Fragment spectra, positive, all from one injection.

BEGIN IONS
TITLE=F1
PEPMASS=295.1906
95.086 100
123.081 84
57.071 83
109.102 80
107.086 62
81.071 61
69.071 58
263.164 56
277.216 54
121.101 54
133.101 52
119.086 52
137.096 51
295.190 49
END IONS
Ion C17H27O4+, likely [M+H]+ of C17H26O4; structure open. It comes off at 10.3 min.
Peak formulas, by exact mass: 57.071 C4H9+; 69.071 C5H9+; 81.071 C6H9+; 95.086 C7H11+; 107.086 C8H11+ (loss of C9H16O4); 109.102 C8H13+ (loss of C9H14O4); 119.086 C9H11+ (loss of C8H16O4); 137.096 C9H13O+ (loss of C8H14O3); 263.164 C16H23O3+ (loss of CH4O); 295.190 C17H27O4+ precursor

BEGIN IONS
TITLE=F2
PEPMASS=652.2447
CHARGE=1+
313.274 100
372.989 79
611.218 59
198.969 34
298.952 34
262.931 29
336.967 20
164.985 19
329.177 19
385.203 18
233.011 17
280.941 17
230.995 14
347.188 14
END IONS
No annotation. It comes off at 10.3 min.

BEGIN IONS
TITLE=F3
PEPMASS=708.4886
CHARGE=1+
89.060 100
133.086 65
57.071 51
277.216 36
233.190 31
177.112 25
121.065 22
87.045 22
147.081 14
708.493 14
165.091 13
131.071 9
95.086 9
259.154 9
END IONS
[M+NH4]+ of C36H66O12; best candidate, uncertain: Octoxynol-11, CC(C)(C)CC(C)(C)c1ccc(OCCOCCOCCOCCOCCOCCOCCOCCOCCOCCOCCO)cc1. It comes off at 10.4 min.
Structure candidates for C36H66O12 [M+NH4]+, most likely first: Octoxynol-11, CC(C)(C)CC(C)(C)c1ccc(OCCOCCOCCOCCOCCOCCOCCOCCOCCOCCOCCO)cc1 (63%); CCCCCCCCc1ccc(OCCOCCOCCOCCOCCOCCOCCOCCOCCOCCOCCO)cc1 (3%); something else (34%)
Peak formulas, by exact mass: 57.071 C4H9+; 87.045 C4H7O2+; 89.060 C4H9O2+; 95.086 C7H11+; 121.065 C8H9O+; 131.071 C6H11O3+; 147.081 C10H11O+; 165.091 C10H13O2+; 177.112 C8H17O4+; 233.190 C16H25O+; 259.154 C13H23O5+; 277.216 C18H29O2+; 708.493 C36H70NO12+ precursor

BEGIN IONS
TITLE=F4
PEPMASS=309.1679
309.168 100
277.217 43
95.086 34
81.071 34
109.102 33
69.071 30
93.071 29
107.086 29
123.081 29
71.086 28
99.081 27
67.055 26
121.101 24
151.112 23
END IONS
Ion C15H26NaO5+, likely [M+Na]+ of C15H26O5; structure open. This ion alone may not settle the call. It comes off at 10.4 min.
Peak formulas, by exact mass: 67.055 C5H7+; 69.071 C5H9+; 71.086 C5H11+; 81.071 C6H9+; 93.071 C7H9+; 95.086 C7H11+; 99.081 C6H11O+; 107.086 C8H11+; 109.102 C8H13+; 151.112 C10H15O+ (loss of C5H11NaO4); 309.168 C15H26NaO5+ precursor

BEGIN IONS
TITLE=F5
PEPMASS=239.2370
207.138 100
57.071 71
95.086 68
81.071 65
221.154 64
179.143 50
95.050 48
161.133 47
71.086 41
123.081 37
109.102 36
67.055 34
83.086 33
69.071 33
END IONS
Composition C16H31O+; not identified further. It comes off at 10.4 min.

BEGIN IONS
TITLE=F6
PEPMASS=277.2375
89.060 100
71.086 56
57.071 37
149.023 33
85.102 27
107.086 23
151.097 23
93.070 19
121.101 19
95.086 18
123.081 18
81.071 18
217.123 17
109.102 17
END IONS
[M+H]+ of C15H32O4; best candidate, uncertain: 2-[2-(2-nonoxyethoxy)ethoxy]ethanol, CCCCCCCCCOCCOCCOCCO. It comes off at 10.4 min.
Structure candidates for C15H32O4 [M+H]+, most likely first: 2-[2-(2-nonoxyethoxy)ethoxy]ethanol, CCCCCCCCCOCCOCCOCCO (56%); something else (44%)
Peak formulas, by exact mass: 57.071 C4H9+; 71.086 C5H11+; 81.071 C6H9+ (loss of C9H24O4); 85.102 C6H13+ (loss of C9H20O4); 93.070 C7H9+ (loss of C8H24O4); 95.086 C7H11+ (loss of C8H22O4); 107.086 C8H11+ (loss of C7H22O4); 109.102 C8H13+ (loss of C7H20O4); 151.097 C6H15O4+ (loss of C9H18)

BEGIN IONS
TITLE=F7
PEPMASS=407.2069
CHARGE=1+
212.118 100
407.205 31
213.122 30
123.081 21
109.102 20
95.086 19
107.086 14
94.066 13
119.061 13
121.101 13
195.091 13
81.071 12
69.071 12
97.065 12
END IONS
Small ions: 119.061 C7H7N2+, 109.102 C8H13+, 107.086 C8H11+, 97.065 C6H9O+, 95.086 C7H11+, 94.066 C6H8N+, 81.071 C6H9+, 69.071 C5H9+. It comes off at 10.4 min.

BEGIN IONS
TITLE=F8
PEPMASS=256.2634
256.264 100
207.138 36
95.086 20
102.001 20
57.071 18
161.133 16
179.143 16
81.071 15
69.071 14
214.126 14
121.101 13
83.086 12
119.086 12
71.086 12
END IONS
Ion formula probably C16H34NO+. It comes off at 10.4 min.

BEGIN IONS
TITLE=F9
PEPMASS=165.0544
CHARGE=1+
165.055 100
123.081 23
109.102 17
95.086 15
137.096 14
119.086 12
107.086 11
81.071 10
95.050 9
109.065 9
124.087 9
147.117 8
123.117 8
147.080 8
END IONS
Composition C9H9O3+; not identified further. It comes off at 10.5 min.

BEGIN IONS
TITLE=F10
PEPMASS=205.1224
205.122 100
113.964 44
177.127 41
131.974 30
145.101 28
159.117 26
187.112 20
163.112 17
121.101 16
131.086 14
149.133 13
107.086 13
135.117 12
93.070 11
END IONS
Composition C13H17O2+; not identified further. It comes off at 10.5 min.
Peak formulas, by exact mass: 93.070 C7H9+ (loss of C6H8O2); 107.086 C8H11+ (loss of C5H6O2); 131.086 C10H11+ (loss of C3H6O2); 135.117 C10H15+ (loss of C3H2O2); 145.101 C11H13+ (loss of C2H4O2); 149.133 C11H17+ (loss of C2O2); 159.117 C12H15+ (loss of CH2O2); 163.112 C11H15O+ (loss of C2H2O); 177.127 C12H17O+ (loss of CO); 187.112 C13H15O+ (loss of H2O); 205.122 C13H17O2+ precursor

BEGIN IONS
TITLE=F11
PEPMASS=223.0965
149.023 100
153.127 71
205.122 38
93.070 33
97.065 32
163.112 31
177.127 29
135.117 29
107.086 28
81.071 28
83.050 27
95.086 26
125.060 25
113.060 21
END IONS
[M+H]+ of C12H14O4; a weak lead is Diethyl phthalate, CCOC(=O)c1ccccc1C(=O)OCC or something close to it. It comes off at 10.5 min.
Structure candidates for C12H14O4 [M+H]+, most likely first: Diethyl phthalate, CCOC(=O)c1ccccc1C(=O)OCC (13%); something else (87%)
Peak formulas, by exact mass: 81.071 C6H9+ (loss of C6H6O4); 83.050 C5H7O+ (loss of C7H8O3); 93.070 C7H9+ (loss of C5H6O4); 95.086 C7H11+ (loss of C5H4O4); 97.065 C6H9O+ (loss of C6H6O3); 107.086 C8H11+ (loss of C4H4O4); 113.060 C6H9O2+ (loss of C6H6O2); 125.060 C7H9O2+ (loss of C5H6O2); 135.117 C10H15+ (loss of C2O4); 149.023 C8H5O3+ (loss of C4H10O)

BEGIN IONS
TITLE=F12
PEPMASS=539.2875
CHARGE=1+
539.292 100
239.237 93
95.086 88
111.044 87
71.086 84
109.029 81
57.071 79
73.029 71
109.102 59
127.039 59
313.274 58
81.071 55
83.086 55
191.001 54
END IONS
Ion formula probably C25H47O10S+. This ion alone may not settle the call. It comes off at 10.5 min.
Peak formulas, by exact mass: 57.071 C4H9+; 71.086 C5H11+; 73.029 C3H5O2+; 81.071 C6H9+; 83.086 C6H11+; 95.086 C7H11+; 109.029 C6H5O2+; 109.102 C8H13+; 111.044 C6H7O2+; 127.039 C6H7O3+; 191.001 C6H7O5S+; 313.274 C19H37O3+; 539.292 C25H47O10S+ precursor

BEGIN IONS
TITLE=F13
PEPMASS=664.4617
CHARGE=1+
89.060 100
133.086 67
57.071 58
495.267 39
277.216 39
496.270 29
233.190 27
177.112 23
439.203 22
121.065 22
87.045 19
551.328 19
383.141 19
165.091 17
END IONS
[M+NH4]+ of C34H62O11; best candidate, uncertain: Oxtoxynol-10, CC(C)(C)CC(C)(C)c1ccc(OCCOCCOCCOCCOCCOCCOCCOCCOCCOCCO)cc1. It comes off at 10.5 min.
Structure candidates for C34H62O11 [M+NH4]+, most likely first: Oxtoxynol-10, CC(C)(C)CC(C)(C)c1ccc(OCCOCCOCCOCCOCCOCCOCCOCCOCCOCCO)cc1 (51%); CCCCCCCCc1ccccc1OCCOCCOCCOCCOCCOCCOCCOCCOCCOCCO (3%); CCCCCC(C)(C)c1ccc(OCCOCCOCCOCCOCCOCCOCCOCCOCCOCCO)cc1 (3%); something else (43%)
Peak formulas, by exact mass: 57.071 C4H9+; 87.045 C4H7O2+; 89.060 C4H9O2+; 121.065 C8H9O+; 165.091 C10H13O2+; 177.112 C8H17O4+; 233.190 C16H25O+; 277.216 C18H29O2+

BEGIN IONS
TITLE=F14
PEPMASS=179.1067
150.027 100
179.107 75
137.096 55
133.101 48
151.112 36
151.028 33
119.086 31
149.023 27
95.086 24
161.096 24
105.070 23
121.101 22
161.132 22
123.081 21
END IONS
Composition C11H15O2+; not identified further. It comes off at 10.6 min.
Peak formulas, by exact mass: 95.086 C7H11+ (loss of C4H4O2); 105.070 C8H9+ (loss of C3H6O2); 119.086 C9H11+ (loss of C2H4O2); 137.096 C9H13O+ (loss of C2H2O); 151.112 C10H15O+ (loss of CO); 161.096 C11H13O+ (loss of H2O); 179.107 C11H15O2+ precursor

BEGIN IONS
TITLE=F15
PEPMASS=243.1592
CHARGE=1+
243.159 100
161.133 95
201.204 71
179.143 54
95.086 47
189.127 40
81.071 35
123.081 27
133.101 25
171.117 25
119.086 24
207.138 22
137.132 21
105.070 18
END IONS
Ion C13H23O4+, likely [M+H]+ of C13H22O4; structure open. Likely class: Fatty Acyls. It comes off at 10.6 min.
Peak formulas, by exact mass: 81.071 C6H9+ (loss of C7H14O4); 95.086 C7H11+ (loss of C6H12O4); 105.070 C8H9+ (loss of C5H14O4); 119.086 C9H11+ (loss of C4H12O4); 137.132 C10H17+ (loss of C3H6O4); 161.133 C12H17+ (loss of CH6O4); 171.117 C13H15+ (loss of H8O4); 179.143 C12H19O+ (loss of CH2O2 + H2O); 189.127 C13H17O+ (loss of 3 H2O); 207.138 C13H19O2+ (loss of 2 H2O); 243.159 C13H23O4+ precursor

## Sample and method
Listed for the study as a whole: Synechococcus, environmental samples
MS platform: Q Exactive
Method: Pos mode, MS2
Study: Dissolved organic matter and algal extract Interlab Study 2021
Tags: Marine water, Phytoplankton
Repository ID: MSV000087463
